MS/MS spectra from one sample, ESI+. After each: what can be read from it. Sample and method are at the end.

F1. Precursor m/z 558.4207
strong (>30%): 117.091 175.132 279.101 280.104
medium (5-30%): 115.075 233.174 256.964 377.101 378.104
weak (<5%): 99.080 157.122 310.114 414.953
Likely PPG (9), CC(O)COC(C)COC(C)COC(C)COC(C)COC(C)COC(C)COC(C)COC(C)CO (C27H56O10, [M+NH4]+). Estimated probability 0.76. Eluted at 225 s.
Structure candidates for C27H56O10 [M+NH4]+, most likely first: PPG (9), CC(O)COC(C)COC(C)COC(C)COC(C)COC(C)COC(C)COC(C)COC(C)CO 76% | not listed 24%

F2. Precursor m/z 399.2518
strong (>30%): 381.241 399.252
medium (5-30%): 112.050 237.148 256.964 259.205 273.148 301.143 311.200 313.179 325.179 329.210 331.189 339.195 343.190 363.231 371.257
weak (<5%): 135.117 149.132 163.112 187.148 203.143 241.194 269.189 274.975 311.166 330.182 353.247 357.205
Mass differences fit H2O to 381.241, 2 H2O to 363.231, C4H8 to 343.190. Ion C25H35O4+, likely [M+H]+ of C25H34O4; structure open. Estimated probability 0.75. Eluted at 226 s.
Structure candidates for C25H34O4 [M+H]+, most likely first: C=C(C)C1CC23C(=O)C(C(=O)C(C)C)=C(O)C(CC=C(C)C)(CC2C1(C)C)C3=O 14% | CC(C)=CCC1(CC=C(C)C)C(=O)C(C(=O)C(C)C)=C(O)C2=C1OC(C)(C)C=C2 5% | not listed 81%

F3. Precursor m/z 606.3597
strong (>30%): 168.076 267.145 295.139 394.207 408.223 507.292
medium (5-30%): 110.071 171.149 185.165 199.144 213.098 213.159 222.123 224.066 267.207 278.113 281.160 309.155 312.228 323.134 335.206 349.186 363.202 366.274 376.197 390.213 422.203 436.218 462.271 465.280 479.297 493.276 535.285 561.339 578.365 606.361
Mass differences fit CO to 578.365. Small ions: 171.149 C9H19N2O+, 110.071 C5H8N3+. No confident formula. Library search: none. Eluted at 234 s.

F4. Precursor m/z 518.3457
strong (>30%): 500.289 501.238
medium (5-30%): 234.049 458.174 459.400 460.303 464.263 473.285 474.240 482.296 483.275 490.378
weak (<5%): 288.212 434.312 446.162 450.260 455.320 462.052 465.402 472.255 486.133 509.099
Ion formula probably C30H48NO6+. A better scan would help confirm this. Some main peaks are unassigned, so the spectrum may be mixed. Eluted at 235 s.

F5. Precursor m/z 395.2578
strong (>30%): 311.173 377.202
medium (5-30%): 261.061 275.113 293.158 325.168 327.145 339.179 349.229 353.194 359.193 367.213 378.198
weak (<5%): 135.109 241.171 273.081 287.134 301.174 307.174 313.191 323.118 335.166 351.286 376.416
Ion formula probably C26H35O3+. This ion alone may not settle the call. Some main peaks are unassigned, so the spectrum may be mixed. Eluted at 237 s.

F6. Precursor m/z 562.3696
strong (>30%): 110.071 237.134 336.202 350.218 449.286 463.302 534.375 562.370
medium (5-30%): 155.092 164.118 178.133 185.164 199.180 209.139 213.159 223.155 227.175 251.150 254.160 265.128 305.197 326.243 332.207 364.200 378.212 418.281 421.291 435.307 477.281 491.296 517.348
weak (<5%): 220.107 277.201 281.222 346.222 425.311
Mass differences fit CO to 534.375, CH3NO to 517.348. Ion C28H48N7O5+, likely [M+H]+ of C28H47N7O5; structure open. Likely class: Carboxylic acids and derivatives. Estimated probability 0.80. Eluted at 243 s.

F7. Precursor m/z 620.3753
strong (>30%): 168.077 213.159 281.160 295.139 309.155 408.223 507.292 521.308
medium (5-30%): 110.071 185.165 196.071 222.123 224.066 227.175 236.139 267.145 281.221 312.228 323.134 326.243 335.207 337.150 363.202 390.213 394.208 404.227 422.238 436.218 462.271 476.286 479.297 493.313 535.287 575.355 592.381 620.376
Mass differences fit CO to 592.381. Small ions: 110.071 C5H8N3+. No confident formula. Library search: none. Eluted at 244 s.

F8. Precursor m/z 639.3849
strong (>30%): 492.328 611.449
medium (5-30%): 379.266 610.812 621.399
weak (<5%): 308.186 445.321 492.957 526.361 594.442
Ion formula probably C34H51N6O6+. A better scan would help confirm this. Estimated probability 0.81. Eluted at 246 s.

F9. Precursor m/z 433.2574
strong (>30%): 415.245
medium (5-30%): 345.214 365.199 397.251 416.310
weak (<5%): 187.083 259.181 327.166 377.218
Ion formula probably C25H37O6+. Eluted at 249 s.

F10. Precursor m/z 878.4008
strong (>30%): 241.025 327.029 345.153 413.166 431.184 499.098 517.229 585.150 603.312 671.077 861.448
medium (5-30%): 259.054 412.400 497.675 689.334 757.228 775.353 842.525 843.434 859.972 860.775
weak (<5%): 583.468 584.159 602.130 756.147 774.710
Ion formula probably C40H64NO20+. This ion alone may not settle the call. Estimated probability 0.75. Eluted at 253 s.

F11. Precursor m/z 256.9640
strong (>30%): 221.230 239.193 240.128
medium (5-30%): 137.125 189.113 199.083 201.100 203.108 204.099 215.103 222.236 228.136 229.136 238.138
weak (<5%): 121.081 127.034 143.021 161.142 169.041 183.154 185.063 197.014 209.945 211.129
Reads as inorganic or metal-containing ion. A better scan would help confirm this. Estimated probability 0.78. Eluted at 259 s.

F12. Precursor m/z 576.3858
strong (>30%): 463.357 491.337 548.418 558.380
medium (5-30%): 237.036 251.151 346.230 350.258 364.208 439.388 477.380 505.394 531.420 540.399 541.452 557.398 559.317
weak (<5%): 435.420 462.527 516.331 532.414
Ion formula probably C29H50N7O5+. A better scan would help confirm this. Eluted at 261 s.

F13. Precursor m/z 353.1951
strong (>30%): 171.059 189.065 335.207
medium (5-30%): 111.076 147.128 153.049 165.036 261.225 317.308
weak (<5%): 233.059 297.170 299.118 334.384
The ion is C19H29O6+. A better scan would help confirm this. Some main peaks are unassigned, so the spectrum may be mixed. Eluted at 279 s.

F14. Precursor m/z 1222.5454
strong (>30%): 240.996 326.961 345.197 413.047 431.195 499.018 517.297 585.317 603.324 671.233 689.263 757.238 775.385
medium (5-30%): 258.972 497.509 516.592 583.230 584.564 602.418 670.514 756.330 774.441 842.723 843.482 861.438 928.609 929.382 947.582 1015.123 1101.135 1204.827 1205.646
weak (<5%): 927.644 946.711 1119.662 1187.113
Ion formula probably C56H88NO28+. This ion alone may not settle the call. Estimated probability 0.57. Eluted at 280 s.

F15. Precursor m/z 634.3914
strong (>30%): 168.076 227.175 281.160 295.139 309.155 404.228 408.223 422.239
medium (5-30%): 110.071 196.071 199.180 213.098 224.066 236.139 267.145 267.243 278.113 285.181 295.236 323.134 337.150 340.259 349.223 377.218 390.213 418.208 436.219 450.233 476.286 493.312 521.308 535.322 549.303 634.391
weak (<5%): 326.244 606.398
Ion C31H52N7O7+, likely [M+H]+ of C31H51N7O7; structure open. Estimated probability 0.71. Eluted at 280 s.

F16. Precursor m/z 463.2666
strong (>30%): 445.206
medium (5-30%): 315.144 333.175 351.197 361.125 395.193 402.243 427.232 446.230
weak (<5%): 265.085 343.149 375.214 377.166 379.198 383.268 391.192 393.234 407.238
The ion is C26H39O7+. A better scan would help confirm this. Some main peaks are unassigned, so the spectrum may be mixed. Eluted at 293 s.

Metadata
Source given for the study: soil microbial community
Instrument: LTQ Orbitrap Velos Pro
Preparation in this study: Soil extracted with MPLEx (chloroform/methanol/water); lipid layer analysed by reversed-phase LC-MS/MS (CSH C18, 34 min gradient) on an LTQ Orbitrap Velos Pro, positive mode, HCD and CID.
Time: 180 min after wet-up
Material: arid grassland soil
Treatment: rewetting with water to 19% gravimetric water
Method: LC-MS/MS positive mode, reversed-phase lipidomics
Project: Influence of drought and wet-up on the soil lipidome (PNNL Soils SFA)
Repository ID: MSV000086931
